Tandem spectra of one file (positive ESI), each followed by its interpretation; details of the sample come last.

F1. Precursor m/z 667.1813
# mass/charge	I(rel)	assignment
147.044	3
163.039	7	C9H7O3+
189.055	11	C11H9O3+
205.049	11	C11H9O4+
217.050	6	C12H9O4+
231.065	6	C13H11O4+
247.060	9	C13H11O5+
257.082	2
259.060	12	C14H11O5+
269.045	5	C15H9O5+
273.076	3
283.061	3
285.040	6	C15H9O6+
285.076	5	C16H13O5+
301.072	5	C16H13O6+
311.057	3
311.093	6	C18H15O5+
327.087	4	C18H15O6+
361.071	29	C21H13O6+
375.087	4	C22H15O6+
377.065	5	C21H13O7+
377.105	7
379.081	12	C21H15O7+
387.087	13	C23H15O6+
393.100	3
395.076	12	C21H15O8+
403.081	28	C23H15O7+
405.097	25	C23H17O7+
421.092	100	C23H17O8+
429.098	4
447.107	85	C25H19O8+
497.127	2
513.115	5
531.131	11
557.143	17
667.184	3	C37H31O12+ (precursor)
Interpretation: Likely formula C37H30O12 ([M+H]+, ion C37H31O12+). Confidence 0.78. RT = 5.7 min

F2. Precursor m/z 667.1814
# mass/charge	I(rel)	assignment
139.039	3
163.039	6	C9H7O3+
189.055	7	C11H9O3+
205.050	5	C11H9O4+
217.049	4
231.065	6	C13H11O4+
241.050	4
243.066	3
247.060	7	C13H11O5+
257.081	4	C15H13O4+
259.060	10	C14H11O5+
269.044	3
283.060	4
285.043	4
285.076	5	C16H13O5+
301.073	4
311.093	5
327.086	4	C18H15O6+
361.071	29	C21H13O6+
375.085	5
377.065	5	C21H13O7+
377.103	6	C22H17O6+
379.081	13	C21H15O7+
387.086	10	C23H15O6+
393.097	6	C22H17O7+
395.075	12
403.081	31	C23H15O7+
405.097	26	C23H17O7+
421.092	100	C23H17O8+
429.094	3
447.108	72	C25H19O8+
497.121	5
513.120	5
531.130	11	C29H23O10+
557.145	20	C31H25O10+
667.185	4	C37H31O12+ (precursor)
Interpretation: Likely formula C37H30O12 ([M+H]+, ion C37H31O12+). Confidence 0.78. RT = 5.7 min

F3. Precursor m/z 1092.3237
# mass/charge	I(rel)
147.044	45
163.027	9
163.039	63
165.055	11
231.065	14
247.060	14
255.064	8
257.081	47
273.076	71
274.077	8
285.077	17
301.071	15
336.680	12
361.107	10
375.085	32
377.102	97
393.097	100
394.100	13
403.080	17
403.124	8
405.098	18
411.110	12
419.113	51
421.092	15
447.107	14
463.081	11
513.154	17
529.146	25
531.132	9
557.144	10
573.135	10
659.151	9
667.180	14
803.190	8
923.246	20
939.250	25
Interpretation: No confident match or formula. RT = 5.7 min

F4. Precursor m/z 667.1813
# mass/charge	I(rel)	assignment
147.044	3
163.039	5	C9H7O3+
189.055	10	C11H9O3+
205.050	10	C11H9O4+
217.049	6	C12H9O4+
231.065	7	C13H11O4+
247.060	7	C13H11O5+
257.080	4
259.060	13	C14H11O5+
269.044	5	C15H9O5+
273.075	4
283.060	3
285.039	6	C15H9O6+
285.076	3
301.068	4
311.055	3
311.092	3
327.085	3
361.070	33	C21H13O6+
375.086	4	C22H15O6+
377.061	5
377.108	4
379.081	11	C21H15O7+
387.085	13
393.098	3
395.076	10	C21H15O8+
403.081	31	C23H15O7+
405.097	20	C23H17O7+
421.091	100	C23H17O8+
429.095	4
447.107	82	C25H19O8+
497.122	3
513.116	6
531.129	13	C29H23O10+
557.145	16	C31H25O10+
667.181	4	C37H31O12+ (precursor)
Interpretation: Likely formula C37H30O12 ([M+H]+, ion C37H31O12+). Confidence 0.78. RT = 5.6 min

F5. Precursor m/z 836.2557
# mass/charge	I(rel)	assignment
147.044	75	C9H7O2+
163.039	100	C9H7O3+
165.055	24	C9H9O3+
185.818	4
231.065	13	C13H11O4+
241.049	7	C14H9O4+
247.060	13	C13H11O5+
257.081	70	C15H13O4+
259.061	9
273.076	93	C15H13O5+
285.075	17	C16H13O5+
301.071	16	C16H13O6+
308.064	4
337.026	4
361.071	23	C21H13O6+
379.084	6
387.087	11	C23H15O6+
393.097	5	C22H17O7+
395.075	5
403.081	31	C23H15O7+
405.098	16	C23H17O7+
409.092	6	C22H17O8+
411.109	9
421.092	43	C23H17O8+
437.123	10	C24H21O8+
447.106	35
459.276	6
477.285	6
510.509	4
513.119	16	C29H21O9+
531.130	16	C29H23O10+
547.152	4
557.144	29	C31H25O10+
573.140	12	C31H25O11+
667.183	32	C37H31O12+
683.173	22
Interpretation: Likely formula C45H38O15 ([M+NH4]+, ion C45H42NO15+). Class: Flavonoids. Confidence 0.95. RT = 5.6 min.
Chance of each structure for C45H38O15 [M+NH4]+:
- Oc1ccc(C2c3c(O)c(C4CC(c5ccc(O)c(O)c5)Oc5cc(O)ccc54)c4c(c3OC(c3ccc(O)c(O)c3)C2O)CC(O)C(c2ccc(O)c(O)c2)O4)c(O)c1 (in silico), p=0.07
- Oc1ccc(C2c3c4c(c(O)c(C5CC(c6ccc(O)c(O)c6)Oc6cc(O)ccc65)c3OC(c3ccc(O)c(O)c3)C2O)CC(O)C(c2ccc(O)c(O)c2)O4)c(O)c1 (in silico), p=0.04
- other, p=0.89

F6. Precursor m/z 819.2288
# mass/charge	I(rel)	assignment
123.044	4	C7H7O2+
139.038	4
147.044	50	C9H7O2+
149.060	5	C9H9O2+
163.039	100	C9H7O3+
165.055	32	C9H9O3+
231.065	10	C13H11O4+
247.060	12	C13H11O5+
255.066	5	C15H11O4+
257.081	31	C15H13O4+
259.060	18	C14H11O5+
273.076	52	C15H13O5+
285.076	22	C16H13O5+
301.071	21	C16H13O6+
361.071	23	C21H13O6+
379.080	5
387.085	8
391.081	5	C22H15O7+
393.097	10	C22H17O7+
395.076	4
395.113	4	C22H19O7+
403.082	20	C23H15O7+
405.097	11	C23H17O7+
409.092	9	C22H17O8+
411.108	10	C22H19O8+
421.092	30	C23H17O8+
435.109	6	C24H19O8+
437.130	6	C17H25O13+
447.108	19	C25H19O8+
513.117	8	C29H21O9+
531.128	10	C29H23O10+
547.162	4
557.144	11	C31H25O10+
573.138	7	C31H25O11+
667.181	7	C37H31O12+
683.175	9	C37H31O13+
Interpretation: Likely formula C45H38O15 ([M+H]+, ion C45H39O15+). Class: Flavonoids. Confidence 0.98. RT = 5.6 min.
Chance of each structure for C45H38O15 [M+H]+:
- Oc1ccc(C2c3c(O)c(C4CC(c5ccc(O)c(O)c5)Oc5cc(O)ccc54)c4c(c3OC(c3ccc(O)c(O)c3)C2O)CC(O)C(c2ccc(O)c(O)c2)O4)c(O)c1 (in silico), p=0.07
- Oc1ccc(C2c3c4c(c(O)c(C5CC(c6ccc(O)c(O)c6)Oc6cc(O)ccc65)c3OC(c3ccc(O)c(O)c3)C2O)CC(O)C(c2ccc(O)c(O)c2)O4)c(O)c1 (in silico), p=0.03
- other, p=0.90

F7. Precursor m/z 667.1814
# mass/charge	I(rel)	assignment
163.039	6	C9H7O3+
189.055	9	C11H9O3+
205.050	9	C11H9O4+
217.049	5	C12H9O4+
231.065	9	C13H11O4+
241.049	2
243.065	3
247.060	8	C13H11O5+
257.081	3
259.060	11	C14H11O5+
269.044	5
273.075	3
283.060	3
285.039	5	C15H9O6+
285.071	6
301.071	5	C16H13O6+
311.092	4
327.086	5	C18H15O6+
361.070	34	C21H13O6+
375.087	3
377.060	6
377.106	7
379.081	11	C21H15O7+
387.086	13	C23H15O6+
393.097	3
395.076	11	C21H15O8+
403.081	23	C23H15O7+
405.097	24	C23H17O7+
421.092	100	C23H17O8+
429.095	4
447.108	83	C25H19O8+
497.122	3
513.118	7	C29H21O9+
531.129	11	C29H23O10+
557.144	18	C31H25O10+
667.183	3	C37H31O12+ (precursor)
Interpretation: Likely formula C37H30O12 ([M+H]+, ion C37H31O12+). Confidence 0.78. RT = 5.6 min

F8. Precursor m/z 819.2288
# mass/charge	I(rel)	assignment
139.039	6	C7H7O3+
147.044	70	C9H7O2+
149.060	8	C9H9O2+
163.039	100	C9H7O3+
165.055	58	C9H9O3+
205.050	5	C11H9O4+
231.065	14	C13H11O4+
241.050	6	C14H9O4+
247.060	18	C13H11O5+
257.081	53	C15H13O4+
259.060	22	C14H11O5+
273.076	72	C15H13O5+
285.076	35	C16H13O5+
301.071	25	C16H13O6+
361.070	26	C21H13O6+
377.102	7	C22H17O6+
379.081	7	C21H15O7+
387.088	10
391.081	9	C22H15O7+
393.097	17	C22H17O7+
395.075	7
403.080	26
405.097	16	C23H17O7+
409.093	17	C22H17O8+
411.106	13
421.091	38	C23H17O8+
435.108	10	C24H19O8+
437.127	12
447.107	30	C25H19O8+
513.116	17
519.131	6
531.128	10	C29H23O10+
557.145	15	C31H25O10+
573.137	10
667.180	14	C37H31O12+
683.175	10	C37H31O13+
Interpretation: Likely formula C45H38O15 ([M+H]+, ion C45H39O15+). Class: Flavonoids. Confidence 0.98. RT = 5.7 min.
Chance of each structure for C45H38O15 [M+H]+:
- Oc1ccc(C2c3c(O)c(C4CC(c5ccc(O)c(O)c5)Oc5cc(O)ccc54)c4c(c3OC(c3ccc(O)c(O)c3)C2O)CC(O)C(c2ccc(O)c(O)c2)O4)c(O)c1 (in silico), p=0.07
- Oc1ccc(C2c3c4c(c(O)c(C5CC(c6ccc(O)c(O)c6)Oc6cc(O)ccc65)c3OC(c3ccc(O)c(O)c3)C2O)CC(O)C(c2ccc(O)c(O)c2)O4)c(O)c1 (in silico), p=0.03
- other, p=0.90

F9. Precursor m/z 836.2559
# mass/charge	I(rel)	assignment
147.044	94	C9H7O2+
163.039	100	C9H7O3+
165.055	34	C9H9O3+
190.120	6
231.066	9	C13H11O4+
235.259	7
247.060	12	C13H11O5+
257.081	95	C15H13O4+
259.061	9	C14H11O5+
273.075	90	C15H13O5+
285.076	9	C16H13O5+
301.071	23	C16H13O6+
361.070	25	C21H13O6+
393.094	10
403.079	28
405.098	20	C23H17O7+
409.093	6	C22H17O8+
421.092	30	C23H17O8+
437.128	7
447.108	29	C25H19O8+
453.123	7
459.275	11
463.104	8	C25H19O9+
477.284	13
513.117	17	C29H21O9+
515.135	9	C29H23O9+
539.955	7
547.147	7	C26H27O13+
557.142	19
573.141	10	C34H23NO8+•
595.824	6
667.181	37	C37H31O12+
683.175	19	C37H31O13+
Interpretation: Likely formula C45H38O15 ([M+NH4]+, ion C45H42NO15+). Confidence 0.94. RT = 5.7 min.
Chance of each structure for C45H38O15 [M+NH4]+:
- Oc1ccc(C2c3c(O)c(C4CC(c5ccc(O)c(O)c5)Oc5cc(O)ccc54)c4c(c3OC(c3ccc(O)c(O)c3)C2O)CC(O)C(c2ccc(O)c(O)c2)O4)c(O)c1 (in silico), p=0.07
- Oc1ccc(C2c3c4c(c(O)c(C5CC(c6ccc(O)c(O)c6)Oc6cc(O)ccc65)c3OC(c3ccc(O)c(O)c3)C2O)CC(O)C(c2ccc(O)c(O)c2)O4)c(O)c1 (in silico), p=0.04
- other, p=0.89

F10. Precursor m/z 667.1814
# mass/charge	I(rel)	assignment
139.038	3
163.039	5	C9H7O3+
189.055	9	C11H9O3+
205.051	10	C11H9O4+
217.050	4
231.065	7	C13H11O4+
235.061	3
247.061	8	C13H11O5+
257.081	4	C15H13O4+
259.061	14	C14H11O5+
269.044	4	C15H9O5+
283.060	4
285.039	4
285.076	4	C16H13O5+
301.071	4	C16H13O6+
311.057	3
311.091	7	C18H15O5+
327.086	4
361.070	33	C21H13O6+
375.087	4	C22H15O6+
377.065	6	C21H13O7+
377.107	6
379.081	13	C21H15O7+
387.086	13	C23H15O6+
393.098	4	C22H17O7+
395.076	13	C21H15O8+
403.081	31	C23H15O7+
405.096	24	C23H17O7+
421.092	100	C23H17O8+
429.097	5	C25H17O7+
447.108	82	C25H19O8+
513.120	6	C29H21O9+
515.132	3
531.130	10	C29H23O10+
557.144	20	C31H25O10+
667.182	5	C37H31O12+ (precursor)
Interpretation: Likely formula C37H30O12 ([M+H]+, ion C37H31O12+). Confidence 0.78. RT = 5.7 min

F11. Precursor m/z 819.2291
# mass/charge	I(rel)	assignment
131.049	9	C9H7O+
139.039	9	C7H7O3+
147.044	70	C9H7O2+
149.060	19	C9H9O2+
163.039	100	C9H7O3+
165.055	40	C9H9O3+
231.065	10	C13H11O4+
247.060	18	C13H11O5+
257.081	38	C15H13O4+
259.060	18	C14H11O5+
273.076	72	C15H13O5+
285.076	29	C16H13O5+
301.070	40	C16H13O6+
349.071	5	C20H13O6+
361.072	21	C21H13O6+
375.088	10
377.102	7	C22H17O6+
387.086	6	C23H15O6+
391.082	9	C22H15O7+
393.098	14	C22H17O7+
403.080	21
405.098	10	C23H17O7+
409.091	13
411.107	7	C22H19O8+
421.091	31	C23H17O8+
437.123	10	C24H21O8+
447.109	18	C25H19O8+
451.098	5
463.105	8
513.117	15	C29H21O9+
519.130	5	C28H23O10+
531.128	8	C29H23O10+
557.145	12	C31H25O10+
573.139	9	C31H25O11+
667.175	6	C44H27O7+
683.181	9
Interpretation: Likely formula C45H38O15 ([M+H]+, ion C45H39O15+). Class: Flavonoids. Confidence 0.98. RT = 5.7 min.
Chance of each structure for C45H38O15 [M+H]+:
- Oc1ccc(C2c3c(O)c(C4CC(c5ccc(O)c(O)c5)Oc5cc(O)ccc54)c4c(c3OC(c3ccc(O)c(O)c3)C2O)CC(O)C(c2ccc(O)c(O)c2)O4)c(O)c1 (in silico), p=0.07
- Oc1ccc(C2c3c4c(c(O)c(C5CC(c6ccc(O)c(O)c6)Oc6cc(O)ccc65)c3OC(c3ccc(O)c(O)c3)C2O)CC(O)C(c2ccc(O)c(O)c2)O4)c(O)c1 (in silico), p=0.03
- other, p=0.90

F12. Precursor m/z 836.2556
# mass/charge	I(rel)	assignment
147.044	85	C9H7O2+
149.060	6	C9H9O2+
152.077	5
163.039	93	C9H7O3+
165.054	26	C9H9O3+
222.180	4
226.111	4
231.065	11	C13H11O4+
247.060	14	C13H11O5+
257.081	95	C15H13O4+
259.060	16	C14H11O5+
273.076	100	C15H13O5+
285.075	11	C16H13O5+
301.070	22
361.070	27	C21H13O6+
377.062	6
387.089	6
391.081	8	C22H15O7+
393.097	6	C22H17O7+
403.082	30	C23H15O7+
405.098	25	C23H17O7+
407.924	5
411.106	13
421.092	37	C23H17O8+
437.126	7
447.107	35	C25H19O8+
513.116	16
515.128	8
531.128	14	C29H23O10+
537.027	5
539.138	6	C24H27O14+
547.160	6	C30H27O10+
557.143	32	C31H25O10+
573.137	13
667.183	39	C37H31O12+
683.172	23
Interpretation: Likely formula C45H38O15 ([M+NH4]+, ion C45H42NO15+). Class: Flavonoids. Confidence 0.96. RT = 5.7 min.
Chance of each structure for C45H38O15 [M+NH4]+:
- Oc1ccc(C2c3c(O)c(C4CC(c5ccc(O)c(O)c5)Oc5cc(O)ccc54)c4c(c3OC(c3ccc(O)c(O)c3)C2O)CC(O)C(c2ccc(O)c(O)c2)O4)c(O)c1 (in silico), p=0.07
- Oc1ccc(C2c3c4c(c(O)c(C5CC(c6ccc(O)c(O)c6)Oc6cc(O)ccc65)c3OC(c3ccc(O)c(O)c3)C2O)CC(O)C(c2ccc(O)c(O)c2)O4)c(O)c1 (in silico), p=0.04
- other, p=0.89

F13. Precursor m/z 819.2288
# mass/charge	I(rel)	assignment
123.044	6	C7H7O2+
139.039	7	C7H7O3+
147.044	96	C9H7O2+
149.060	11	C9H9O2+
163.039	100	C9H7O3+
165.055	55	C9H9O3+
205.050	7	C11H9O4+
231.065	13	C13H11O4+
247.060	17	C13H11O5+
257.081	48	C15H13O4+
259.061	24	C14H11O5+
273.075	71	C15H13O5+
285.076	34	C16H13O5+
301.071	41	C16H13O6+
361.071	38	C21H13O6+
375.088	6
377.103	10	C22H17O6+
379.083	7	C21H15O7+
387.086	9	C23H15O6+
391.081	13	C22H15O7+
393.097	21	C22H17O7+
395.070	7
403.082	33	C23H15O7+
405.096	16
409.092	20	C22H17O8+
411.109	13	C22H19O8+
421.091	41
437.123	12	C24H21O8+
447.109	26
463.102	7	C25H19O9+
513.119	12	C29H21O9+
531.128	12	C29H23O10+
557.143	17
573.137	9
667.181	11	C37H31O12+
683.174	13
Interpretation: Likely formula C45H38O15 ([M+H]+, ion C45H39O15+). Confidence 0.98. RT = 5.7 min.
Chance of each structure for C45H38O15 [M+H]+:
- Oc1ccc(C2c3c(O)c(C4CC(c5ccc(O)c(O)c5)Oc5cc(O)ccc54)c4c(c3OC(c3ccc(O)c(O)c3)C2O)CC(O)C(c2ccc(O)c(O)c2)O4)c(O)c1 (in silico), p=0.07
- Oc1ccc(C2c3c4c(c(O)c(C5CC(c6ccc(O)c(O)c6)Oc6cc(O)ccc65)c3OC(c3ccc(O)c(O)c3)C2O)CC(O)C(c2ccc(O)c(O)c2)O4)c(O)c1 (in silico), p=0.03
- other, p=0.90

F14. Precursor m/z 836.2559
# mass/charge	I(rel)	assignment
147.044	98	C9H7O2+
148.887	7
149.060	7	C9H9O2+
163.039	100	C9H7O3+
165.054	28	C9H9O3+
231.065	11	C13H11O4+
247.059	18	C13H11O5+
257.081	86	C15H13O4+
259.061	14	C14H11O5+
273.076	85	C15H13O5+
285.075	13
301.071	32	C16H13O6+
361.070	27
379.084	10	C24H13NO4+•
387.085	10
393.096	10	C22H17O7+
403.080	31
405.096	19	C23H17O7+
411.107	12
421.091	54	C23H17O8+
447.107	26	C25H19O8+
463.105	8
477.284	8
513.120	22	C29H21O9+
515.140	8	C22H27O14+
519.119	7
528.444	6
531.129	21	C29H23O10+
557.146	30	C31H25O10+
573.135	13
617.653	6
667.179	29
683.173	32
Interpretation: Likely formula C45H38O15 ([M+NH4]+, ion C45H42NO15+). Class: Flavonoids. Confidence 0.95. RT = 5.7 min.
Chance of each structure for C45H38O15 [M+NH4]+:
- Oc1ccc(C2c3c(O)c(C4CC(c5ccc(O)c(O)c5)Oc5cc(O)ccc54)c4c(c3OC(c3ccc(O)c(O)c3)C2O)CC(O)C(c2ccc(O)c(O)c2)O4)c(O)c1 (in silico), p=0.07
- Oc1ccc(C2c3c4c(c(O)c(C5CC(c6ccc(O)c(O)c6)Oc6cc(O)ccc65)c3OC(c3ccc(O)c(O)c3)C2O)CC(O)C(c2ccc(O)c(O)c2)O4)c(O)c1 (in silico), p=0.04
- other, p=0.89

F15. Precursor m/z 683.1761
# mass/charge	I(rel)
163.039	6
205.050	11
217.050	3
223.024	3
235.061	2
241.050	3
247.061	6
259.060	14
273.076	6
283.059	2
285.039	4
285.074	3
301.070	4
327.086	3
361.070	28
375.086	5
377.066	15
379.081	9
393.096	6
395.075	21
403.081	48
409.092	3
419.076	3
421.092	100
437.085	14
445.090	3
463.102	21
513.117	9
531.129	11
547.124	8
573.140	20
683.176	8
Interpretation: Candidate ion formulas, none certain: C37H31O13+ (95% of fragment height). If right, neutral C37H30O13, [M+H]+. Under C37H31O13+: fragment formulas: 573.140 C31H25O11+, 547.124 C29H23O11+, 531.129 C29H23O10+, 513.117 C29H21O9+, 463.102 C25H19O9+, 421.092 C23H17O8+, 403.081 C23H15O7+, 395.075 C21H15O8+, 393.096 C22H17O7+, 379.081 C21H15O7+, 377.066 C21H13O7+, 375.086 C22H15O6+, 361.070 C21H13O6+, 301.070 C16H13O6+, 273.076 C15H13O5+, 259.060 C14H11O5+, 247.061 C13H11O5+, 205.050 C11H9O4+, 163.039 C9H7O3+. RT = 5.6 min

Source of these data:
Organism: Squamellaria kajewskii
Mass spectrometer: Orbitrap Fusion
Sample: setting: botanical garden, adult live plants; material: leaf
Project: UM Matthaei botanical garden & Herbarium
